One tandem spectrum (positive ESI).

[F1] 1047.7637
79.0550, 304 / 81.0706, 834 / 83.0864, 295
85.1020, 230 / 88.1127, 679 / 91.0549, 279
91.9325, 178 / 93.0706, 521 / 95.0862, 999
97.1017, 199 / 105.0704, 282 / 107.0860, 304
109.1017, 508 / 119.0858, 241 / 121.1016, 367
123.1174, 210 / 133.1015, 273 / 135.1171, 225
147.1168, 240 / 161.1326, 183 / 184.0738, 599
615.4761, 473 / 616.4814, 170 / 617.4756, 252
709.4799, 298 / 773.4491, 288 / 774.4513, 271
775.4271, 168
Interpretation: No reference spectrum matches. No confident formula. By mass alone: 161.1326 C12H17+, 147.1168 C11H15+, 135.1171 C10H15+, 133.1015 C10H13+, 123.1174 C9H15+, 121.1016 C9H13+, 119.0858 C9H11+, 109.1017 C8H13+, 107.0860 C8H11+, 105.0704 C8H9+, 97.1017 C7H13+, 95.0862 C7H11+, 93.0706 C7H9+, 91.0549 C7H7+, 88.1127 C5H14N+, 85.1020 C6H13+, 83.0864 C6H11+, 81.0706 C6H9+, 79.0550 C6H7+. Often a marker: 91.0549 (benzyl or tropylium); isomers are possible. Elutes at 14.7 min.

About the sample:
Species: Homo sapiens
Instrument: Q-Exactive
Preparation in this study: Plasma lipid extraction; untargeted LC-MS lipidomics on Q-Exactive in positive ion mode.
Method: positive mode LC-MS, Q-Exactive
Material: plasma
Clinical group: early-stage lung cancer
Data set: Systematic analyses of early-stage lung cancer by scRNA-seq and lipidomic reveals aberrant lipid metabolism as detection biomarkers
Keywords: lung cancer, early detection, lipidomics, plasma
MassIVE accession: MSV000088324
